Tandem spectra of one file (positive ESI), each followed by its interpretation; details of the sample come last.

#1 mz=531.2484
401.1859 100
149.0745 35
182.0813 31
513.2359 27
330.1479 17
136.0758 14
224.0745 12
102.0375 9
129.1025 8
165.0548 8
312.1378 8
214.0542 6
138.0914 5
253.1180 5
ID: Precursor loses H2O to 513.2359. Main product ions: 513.2359 C23H37N4O7S+, 401.1859 C17H29N4O5S+, 330.1479 C14H24N3O4S+, 182.0813 C9H12NO3+, 149.0745 C5H13N2OS+, 136.0758 C8H10NO+. Likely formula C23H38N4O8S ([M+H]+, ion C23H39N4O8S+). tR 1.7 min.

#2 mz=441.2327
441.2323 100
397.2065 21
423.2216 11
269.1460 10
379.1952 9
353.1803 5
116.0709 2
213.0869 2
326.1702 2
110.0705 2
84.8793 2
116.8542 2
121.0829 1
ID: Precursor loses H2O to 423.2216. Small ions: 116.0709 C5H10NO2+. Candidate ion formulas, none certain: C18H34N4NaO7+ (85% of fragment height). If right, neutral C18H34N4O7, [M+Na]+. tR 1.8 min.

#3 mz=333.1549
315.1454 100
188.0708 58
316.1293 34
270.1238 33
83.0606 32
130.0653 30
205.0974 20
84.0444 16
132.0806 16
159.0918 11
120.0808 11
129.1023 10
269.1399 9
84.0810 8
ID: Precursor loses NH3 to 316.1293, H2O to 315.1454. Peaks explained: 316.1293 C16H18N3O4+, 315.1454 C16H19N4O3+, 188.0708 C11H10NO2+. [M+H]+ of C16H20N4O4; a weak lead is Glutaminyl-tryptophan, NC(=O)CCC(N)C(=O)NC(Cc1c[nH]c2ccccc12)C(=O)O or something close to it. Likely class: Carboxylic acids and derivatives. tR 1.8 min.
Structure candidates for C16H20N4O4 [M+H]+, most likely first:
- 65% Glutaminyl-tryptophan, NC(=O)CCC(N)C(=O)NC(Cc1c[nH]c2ccccc12)C(=O)O
- 4% NC(=O)C(N)CCC(=O)NC(Cc1c[nH]c2ccccc12)C(=O)O
- 31% other

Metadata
Organism: Bacillus subtilis
MS platform: Q Exactive
Title: Bacillus-Fungus interaction IV
Keywords: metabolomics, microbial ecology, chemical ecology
